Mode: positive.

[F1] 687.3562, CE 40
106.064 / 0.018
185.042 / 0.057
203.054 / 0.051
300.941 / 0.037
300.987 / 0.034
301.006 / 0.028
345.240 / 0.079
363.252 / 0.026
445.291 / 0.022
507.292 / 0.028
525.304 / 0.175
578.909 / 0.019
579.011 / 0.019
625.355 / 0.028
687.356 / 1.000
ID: Ion C32H56NaO14+, likely [M+Na]+ of C32H56O14; structure open. tR 353 s.
Peak assignments: 687.356 C32H56NaO14+ (precursor) | 625.355 C31H54NaO11+ (loss of CH2O3) | 525.304 C26H46NaO9+ (loss of C6H10O5) | 507.292 C26H44NaO8+ (loss of C6H12O6) | 445.291 C25H42NaO5+ | 363.252 C20H36NaO4+ | 345.240 C20H34NaO3+ | 301.006 C7H9O13+ | 203.054 C6H12NaO6+ | 185.042 C6H10NaO5+

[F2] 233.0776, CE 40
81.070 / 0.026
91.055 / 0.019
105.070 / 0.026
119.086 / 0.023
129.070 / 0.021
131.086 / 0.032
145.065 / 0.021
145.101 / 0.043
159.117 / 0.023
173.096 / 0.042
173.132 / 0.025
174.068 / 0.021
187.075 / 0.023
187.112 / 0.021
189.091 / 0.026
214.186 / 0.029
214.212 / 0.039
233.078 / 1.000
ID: Ion C11H14NaO4+, likely [M+Na]+ of C11H14O4; structure open. A better scan would help confirm this. tR 353 s.
Peak assignments: 233.078 C11H14NaO4+ (precursor) | 174.068 C11H10O2+• | 145.065 C10H9O+ (loss of CH5NaO3) | 131.086 C10H11+ (loss of CH3NaO4) | 129.070 C10H9+ (loss of CH5NaO4) | 119.086 C9H11+ (loss of C2H3NaO4) | 105.070 C8H9+ (loss of C3H5NaO4) | 91.055 C7H7+ (loss of C4H7NaO4) | 81.070 C6H9+ (loss of C5H5NaO4)

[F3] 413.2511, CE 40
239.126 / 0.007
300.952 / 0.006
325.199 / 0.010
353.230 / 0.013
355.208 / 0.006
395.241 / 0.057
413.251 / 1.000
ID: Ion C20H38NaO7+, likely [M+Na]+ of C20H38O7; structure open. tR 350 s.
Peak assignments: 413.251 C20H38NaO7+ (precursor) | 395.241 C20H36NaO6+ (loss of H2O) | 353.230 C18H34NaO5+ (loss of C2H4O2) | 325.199 C16H30NaO5+ (loss of C4H8O2) | 239.126 C11H20NaO4+ (loss of C9H18O3)

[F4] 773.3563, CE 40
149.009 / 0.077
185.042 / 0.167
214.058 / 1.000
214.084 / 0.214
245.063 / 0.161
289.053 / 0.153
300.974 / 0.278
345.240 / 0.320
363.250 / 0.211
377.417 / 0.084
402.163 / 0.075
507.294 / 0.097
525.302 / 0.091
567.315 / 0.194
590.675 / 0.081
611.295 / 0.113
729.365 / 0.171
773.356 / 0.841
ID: Tentative composition C35H58NaO17+. A better scan would help confirm this. tR 351 s.

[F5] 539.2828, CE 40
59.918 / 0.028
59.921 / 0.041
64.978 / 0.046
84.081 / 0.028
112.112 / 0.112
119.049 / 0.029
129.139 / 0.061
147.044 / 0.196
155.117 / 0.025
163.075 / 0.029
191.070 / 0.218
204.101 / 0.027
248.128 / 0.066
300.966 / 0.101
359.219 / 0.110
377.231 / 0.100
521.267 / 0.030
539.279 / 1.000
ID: Mass differences fit C6H10O5 to 377.231, C6H12O6 to 359.219. Low-mass fragments fit 129.139 C7H17N2+, 112.112 C7H14N+, 84.081 C5H10N+. No formula scored well. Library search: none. tR 351 s.

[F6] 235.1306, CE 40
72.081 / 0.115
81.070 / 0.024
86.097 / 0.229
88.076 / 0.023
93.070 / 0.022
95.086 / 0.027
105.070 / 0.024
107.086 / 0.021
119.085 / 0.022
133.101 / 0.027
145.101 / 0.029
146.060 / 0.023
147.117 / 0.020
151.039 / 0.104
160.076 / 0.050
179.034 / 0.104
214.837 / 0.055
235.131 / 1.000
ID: Low-mass fragments fit 107.086 C8H11+, 95.086 C7H11+, 93.070 C7H9+, 88.076 C4H10NO+, 86.097 C5H12N+, 81.070 C6H9+, 72.081 C4H10N+. No formula scored well. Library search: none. The spectrum may be mixed. tR 350 s.

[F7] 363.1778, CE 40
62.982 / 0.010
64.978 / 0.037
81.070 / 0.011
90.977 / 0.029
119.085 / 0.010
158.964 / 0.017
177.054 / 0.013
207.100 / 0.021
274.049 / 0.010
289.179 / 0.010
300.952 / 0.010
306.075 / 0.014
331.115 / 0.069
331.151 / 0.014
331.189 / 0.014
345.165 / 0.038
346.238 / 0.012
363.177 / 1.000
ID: Tentative composition C18H28NaO6+. A better scan would help confirm this. tR 350 s.

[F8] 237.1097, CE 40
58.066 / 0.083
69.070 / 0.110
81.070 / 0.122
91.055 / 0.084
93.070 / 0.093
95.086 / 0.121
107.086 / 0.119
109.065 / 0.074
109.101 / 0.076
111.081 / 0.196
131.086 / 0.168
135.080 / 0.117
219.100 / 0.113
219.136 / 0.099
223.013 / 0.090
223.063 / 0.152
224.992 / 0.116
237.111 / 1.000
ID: Ion C11H18NaO4+, likely [M+Na]+ of C11H18O4; structure open. A better scan would help confirm this. The spectrum may be mixed. tR 354 s.
Peak assignments: 237.111 C11H18NaO4+ (precursor) | 219.100 C11H16NaO3+ (loss of H2O) | 135.080 C9H11O+ (loss of C2H7NaO3) | 131.086 C10H11+ (loss of CH7NaO4) | 111.081 C7H11O+ (loss of C4H7NaO3) | 109.101 C8H13+ (loss of C3H5NaO4) | 109.065 C7H9O+ (loss of C4H9NaO3) | 107.086 C8H11+ (loss of C3H7NaO4) | 95.086 C7H11+ (loss of C4H7NaO4) | 93.070 C7H9+ (loss of C4H9NaO4) | 91.055 C7H7+ (loss of C4H11NaO4) | 81.070 C6H9+ (loss of C5H9NaO4) | 69.070 C5H9+ (loss of C6H9NaO4)

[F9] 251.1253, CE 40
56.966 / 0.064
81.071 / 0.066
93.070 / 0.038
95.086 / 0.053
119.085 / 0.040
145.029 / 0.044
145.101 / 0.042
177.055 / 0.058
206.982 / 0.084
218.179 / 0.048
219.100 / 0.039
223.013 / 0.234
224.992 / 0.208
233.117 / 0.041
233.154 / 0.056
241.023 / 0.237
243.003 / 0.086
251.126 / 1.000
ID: Ion C12H20NaO4+, likely [M+Na]+ of C12H20O4; structure open. The spectrum may be mixed. tR 353 s.

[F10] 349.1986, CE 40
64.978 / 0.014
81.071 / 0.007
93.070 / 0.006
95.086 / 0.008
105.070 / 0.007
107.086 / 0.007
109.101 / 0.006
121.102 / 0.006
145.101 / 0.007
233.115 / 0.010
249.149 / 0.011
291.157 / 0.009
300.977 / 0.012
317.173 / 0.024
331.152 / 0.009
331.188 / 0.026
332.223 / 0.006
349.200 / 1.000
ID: Tentative composition C18H30NaO5+. tR 351 s.
Peak assignments: 349.200 C18H30NaO5+ (precursor) | 331.188 C18H28NaO4+ (loss of H2O) | 317.173 C17H26NaO4+ (loss of CH4O) | 291.157 C15H24NaO4+ (loss of C3H6O) | 249.149 C15H21O3+ (loss of C3H9NaO2) | 233.115 C12H18NaO3+ (loss of C6H12O2) | 145.101 C11H13+ | 121.102 C9H13+ | 109.101 C8H13+ | 107.086 C8H11+ | 105.070 C8H9+ | 95.086 C7H11+ | 93.070 C7H9+ | 81.071 C6H9+

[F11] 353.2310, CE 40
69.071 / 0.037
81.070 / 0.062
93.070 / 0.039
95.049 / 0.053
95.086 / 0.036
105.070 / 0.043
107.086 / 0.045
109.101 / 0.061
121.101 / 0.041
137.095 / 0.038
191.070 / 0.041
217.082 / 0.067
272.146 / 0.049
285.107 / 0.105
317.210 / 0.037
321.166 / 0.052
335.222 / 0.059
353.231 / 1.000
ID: Tentative composition C20H33O5+. A better scan would help confirm this. The spectrum may be mixed. tR 352 s.
Peak assignments: 353.231 C20H33O5+ (precursor) | 335.222 C20H31O4+ (loss of H2O) | 317.210 C20H29O3+ (loss of 2 H2O) | 137.095 C9H13O+ | 121.101 C9H13+ | 109.101 C8H13+ | 107.086 C8H11+ | 105.070 C8H9+ | 95.086 C7H11+ | 95.049 C6H7O+ | 93.070 C7H9+ | 81.070 C6H9+ | 69.071 C5H9+

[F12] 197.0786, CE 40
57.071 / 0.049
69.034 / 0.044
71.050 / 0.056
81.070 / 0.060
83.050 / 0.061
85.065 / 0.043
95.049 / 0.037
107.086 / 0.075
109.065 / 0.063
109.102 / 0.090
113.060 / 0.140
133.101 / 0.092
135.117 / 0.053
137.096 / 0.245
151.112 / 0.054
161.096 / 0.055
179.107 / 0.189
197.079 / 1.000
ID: Tentative composition C8H14NaO4+. tR 350 s.
Peak assignments: 197.079 C8H14NaO4+ (precursor) | 113.060 C6H9O2+ (loss of C2H5NaO2) | 109.065 C7H9O+ (loss of CH5NaO3) | 95.049 C6H7O+ (loss of C2H7NaO3) | 85.065 C5H9O+ (loss of C3H5NaO3) | 83.050 C5H7O+ (loss of C3H7NaO3) | 81.070 C6H9+ (loss of C2H5NaO4) | 71.050 C4H7O+ (loss of C4H7NaO3) | 69.034 C4H5O+ (loss of C4H9NaO3) | 57.071 C4H9+ (loss of C4H5NaO4)

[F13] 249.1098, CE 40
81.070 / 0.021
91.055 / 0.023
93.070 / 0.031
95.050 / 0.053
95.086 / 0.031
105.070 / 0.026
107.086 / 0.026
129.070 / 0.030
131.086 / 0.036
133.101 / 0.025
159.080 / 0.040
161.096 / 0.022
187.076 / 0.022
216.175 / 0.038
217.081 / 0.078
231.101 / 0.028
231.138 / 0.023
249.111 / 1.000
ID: Tentative composition C12H18NaO4+. This ion alone may not settle the call. The spectrum may be mixed. tR 352 s.
Peak assignments: 249.111 C12H18NaO4+ (precursor) | 161.096 C11H13O+ (loss of CH5NaO3) | 133.101 C10H13+ (loss of C2H5NaO4) | 131.086 C10H11+ (loss of C2H7NaO4) | 129.070 C10H9+ (loss of C2H9NaO4) | 107.086 C8H11+ (loss of C4H7NaO4) | 105.070 C8H9+ (loss of C4H9NaO4) | 95.086 C7H11+ (loss of C5H7NaO4) | 95.050 C6H7O+ (loss of C6H11NaO3) | 93.070 C7H9+ (loss of C5H9NaO4) | 91.055 C7H7+ (loss of C5H11NaO4) | 81.070 C6H9+ (loss of C6H9NaO4)

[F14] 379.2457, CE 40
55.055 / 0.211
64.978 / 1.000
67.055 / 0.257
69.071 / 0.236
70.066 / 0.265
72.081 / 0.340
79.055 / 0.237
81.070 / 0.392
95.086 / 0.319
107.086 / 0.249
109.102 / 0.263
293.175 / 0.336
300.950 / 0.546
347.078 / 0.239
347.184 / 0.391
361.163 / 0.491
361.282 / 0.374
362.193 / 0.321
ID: Low-mass fragments fit 109.102 C8H13+, 107.086 C8H11+, 95.086 C7H11+, 81.070 C6H9+, 79.055 C6H7+, 72.081 C4H10N+, 70.066 C4H8N+, 69.071 C5H9+, 67.055 C5H7+, 55.055 C4H7+. No formula scored well. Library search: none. The spectrum may be mixed. tR 351 s.

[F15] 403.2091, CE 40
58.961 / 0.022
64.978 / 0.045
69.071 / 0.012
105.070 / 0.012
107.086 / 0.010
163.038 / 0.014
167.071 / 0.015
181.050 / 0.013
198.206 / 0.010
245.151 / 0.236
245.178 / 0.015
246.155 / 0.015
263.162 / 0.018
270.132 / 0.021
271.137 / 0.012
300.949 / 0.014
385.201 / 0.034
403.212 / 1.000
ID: Tentative composition C21H32NaO6+. A better scan would help confirm this. tR 353 s.
Peak assignments: 403.212 C21H32NaO6+ (precursor) | 385.201 C21H30NaO5+ (loss of H2O) | 263.162 C14H24NaO3+ (loss of C7H8O3) | 245.151 C14H22NaO2+ (loss of C7H10O4) | 181.050 C9H9O4+ | 167.071 C9H11O3+ | 163.038 C7H8NaO3+ | 107.086 C8H11+ | 105.070 C8H9+ | 69.071 C5H9+

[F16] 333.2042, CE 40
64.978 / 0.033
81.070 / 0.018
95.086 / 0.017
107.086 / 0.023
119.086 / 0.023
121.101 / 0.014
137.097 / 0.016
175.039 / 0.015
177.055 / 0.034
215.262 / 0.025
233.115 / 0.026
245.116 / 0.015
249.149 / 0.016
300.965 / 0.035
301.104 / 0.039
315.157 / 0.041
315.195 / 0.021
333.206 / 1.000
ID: Ion C18H30NaO4+, likely [M+Na]+ of C18H30O4; structure open. The spectrum may be mixed. tR 354 s.
Peak assignments: 333.206 C18H30NaO4+ (precursor) | 315.195 C18H28NaO3+ (loss of H2O) | 249.149 C15H21O3+ (loss of C3H9NaO) | 245.116 C13H18NaO3+ (loss of C5H12O) | 233.115 C12H18NaO3+ (loss of C6H12O) | 137.097 C9H13O+ (loss of C9H17NaO3) | 121.101 C9H13+ | 119.086 C9H11+ | 107.086 C8H11+ | 95.086 C7H11+ | 81.070 C6H9+

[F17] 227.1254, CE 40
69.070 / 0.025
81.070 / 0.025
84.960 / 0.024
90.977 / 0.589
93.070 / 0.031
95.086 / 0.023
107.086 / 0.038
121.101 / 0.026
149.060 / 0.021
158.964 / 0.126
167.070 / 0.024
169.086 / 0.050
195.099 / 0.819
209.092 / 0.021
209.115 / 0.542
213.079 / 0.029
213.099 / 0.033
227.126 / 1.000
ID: Tentative composition C10H20NaO4+. tR 354 s.
Peak assignments: 227.126 C10H20NaO4+ (precursor) | 209.115 C10H18NaO3+ (loss of H2O) | 195.099 C9H16NaO3+ (loss of CH4O) | 107.086 C8H11+ (loss of C2H9NaO4)

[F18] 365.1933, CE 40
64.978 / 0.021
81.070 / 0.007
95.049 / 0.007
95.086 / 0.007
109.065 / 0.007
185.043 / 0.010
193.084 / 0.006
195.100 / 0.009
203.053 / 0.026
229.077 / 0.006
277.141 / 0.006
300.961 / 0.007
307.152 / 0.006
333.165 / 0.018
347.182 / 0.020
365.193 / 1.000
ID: Ion C18H30NaO6+, likely [M+Na]+ of C18H30O6; structure open. tR 353 s.
Peak assignments: 365.193 C18H30NaO6+ (precursor) | 347.182 C18H28NaO5+ (loss of H2O) | 307.152 C15H24NaO5+ (loss of C3H6O) | 277.141 C14H22NaO4+ (loss of C4H8O2) | 203.053 C6H12NaO6+ (loss of C12H18) | 195.100 C9H16NaO3+ (loss of C9H14O3) | 193.084 C9H14NaO3+ (loss of C9H16O3) | 185.043 C6H10NaO5+ (loss of C12H20O) | 109.065 C7H9O+ | 95.086 C7H11+ | 95.049 C6H7O+ | 81.070 C6H9+

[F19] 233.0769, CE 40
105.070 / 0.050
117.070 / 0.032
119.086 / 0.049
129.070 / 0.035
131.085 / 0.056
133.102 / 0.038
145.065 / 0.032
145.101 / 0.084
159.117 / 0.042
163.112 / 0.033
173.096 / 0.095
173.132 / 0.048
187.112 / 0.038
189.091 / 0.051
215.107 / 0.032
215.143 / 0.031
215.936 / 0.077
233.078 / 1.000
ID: Tentative composition C11H14NaO4+. A better scan would help confirm this. The spectrum may be mixed. tR 354 s.
Peak assignments: 233.078 C11H14NaO4+ (precursor) | 145.065 C10H9O+ (loss of CH5NaO3) | 131.085 C10H11+ (loss of CH3NaO4) | 129.070 C10H9+ (loss of CH5NaO4) | 119.086 C9H11+ (loss of C2H3NaO4) | 117.070 C9H9+ (loss of C2H5NaO4) | 105.070 C8H9+ (loss of C3H5NaO4)

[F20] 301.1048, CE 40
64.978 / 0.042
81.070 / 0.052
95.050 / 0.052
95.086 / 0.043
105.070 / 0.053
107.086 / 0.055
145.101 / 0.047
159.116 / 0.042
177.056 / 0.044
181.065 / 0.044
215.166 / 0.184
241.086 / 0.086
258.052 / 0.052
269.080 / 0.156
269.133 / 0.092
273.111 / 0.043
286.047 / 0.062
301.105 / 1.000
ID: Tentative composition C15H18NaO5+. A better scan would help confirm this. The spectrum may be mixed. tR 352 s.
Peak assignments: 301.105 C15H18NaO5+ (precursor) | 273.111 C14H18NaO4+ (loss of CO) | 269.080 C14H14NaO4+ (loss of CH4O) | 241.086 C15H13O3+ (loss of H5NaO2) | 181.065 C13H9O+ (loss of C2H9NaO4) | 177.056 C10H9O3+ (loss of C5H9NaO2) | 159.116 C12H15+ (loss of C3H3NaO5) | 145.101 C11H13+ (loss of C4H5NaO5) | 107.086 C8H11+ (loss of C7H7NaO5) | 105.070 C8H9+ (loss of C7H9NaO5) | 95.086 C7H11+ | 95.050 C6H7O+ | 81.070 C6H9+

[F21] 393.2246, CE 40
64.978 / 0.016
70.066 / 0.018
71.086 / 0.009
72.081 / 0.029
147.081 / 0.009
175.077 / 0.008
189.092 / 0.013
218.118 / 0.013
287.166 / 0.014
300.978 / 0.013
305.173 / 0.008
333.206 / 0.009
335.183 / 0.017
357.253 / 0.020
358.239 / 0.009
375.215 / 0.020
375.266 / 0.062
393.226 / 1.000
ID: Mass differences fit H2O to 375.215, C2H4O2 to 333.206. Low-mass fragments fit 72.081 C4H10N+, 71.086 C5H11+, 70.066 C4H8N+. No formula scored well. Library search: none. tR 354 s.

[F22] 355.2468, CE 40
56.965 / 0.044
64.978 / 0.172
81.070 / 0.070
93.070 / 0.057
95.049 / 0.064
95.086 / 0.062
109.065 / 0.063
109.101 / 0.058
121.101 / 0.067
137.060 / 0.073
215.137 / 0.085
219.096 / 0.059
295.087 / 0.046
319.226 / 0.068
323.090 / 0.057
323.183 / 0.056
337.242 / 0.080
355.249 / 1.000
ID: Tentative composition C20H35O5+. The spectrum may be mixed. tR 354 s.

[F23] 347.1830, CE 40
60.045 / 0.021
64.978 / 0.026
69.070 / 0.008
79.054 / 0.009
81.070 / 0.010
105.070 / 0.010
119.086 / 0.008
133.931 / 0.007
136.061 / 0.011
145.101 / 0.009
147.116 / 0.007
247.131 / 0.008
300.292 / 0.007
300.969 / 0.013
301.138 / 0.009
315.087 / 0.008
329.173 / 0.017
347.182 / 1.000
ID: Tentative composition C18H28NaO5+. This ion alone may not settle the call. tR 354 s.

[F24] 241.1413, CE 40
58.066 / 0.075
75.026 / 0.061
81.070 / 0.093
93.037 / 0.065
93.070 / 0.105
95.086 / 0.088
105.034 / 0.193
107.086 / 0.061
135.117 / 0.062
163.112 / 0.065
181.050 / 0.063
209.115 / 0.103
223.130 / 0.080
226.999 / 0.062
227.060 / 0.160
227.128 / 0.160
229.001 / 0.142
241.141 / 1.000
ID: Tentative composition C11H22NaO4+. A better scan would help confirm this. The spectrum may be mixed. tR 352 s.

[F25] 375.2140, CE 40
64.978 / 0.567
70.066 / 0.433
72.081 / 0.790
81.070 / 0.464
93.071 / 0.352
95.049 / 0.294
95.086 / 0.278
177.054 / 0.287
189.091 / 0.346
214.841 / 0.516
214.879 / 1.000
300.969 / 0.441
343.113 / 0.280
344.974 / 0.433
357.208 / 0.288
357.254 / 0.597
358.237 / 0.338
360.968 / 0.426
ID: Low-mass fragments fit 95.086 C7H11+, 95.049 C6H7O+, 93.071 C7H9+, 81.070 C6H9+, 72.081 C4H10N+, 70.066 C4H8N+. No formula scored well. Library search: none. The spectrum may be mixed. tR 351 s.

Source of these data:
Organism: Triticum aestivum
Instrument: Thermo Q Exactive HF-X Orbitrap
Strain: Zhengmai 7698
Method: positive polarity, C18
Material: grain
Extract: 80% methanol
Sample: chromatography: Reversed phase; Thermo Hypersil GOLD C18 (100 x 2.1mm, 1.9um); sample source: wheat grains
Dataset: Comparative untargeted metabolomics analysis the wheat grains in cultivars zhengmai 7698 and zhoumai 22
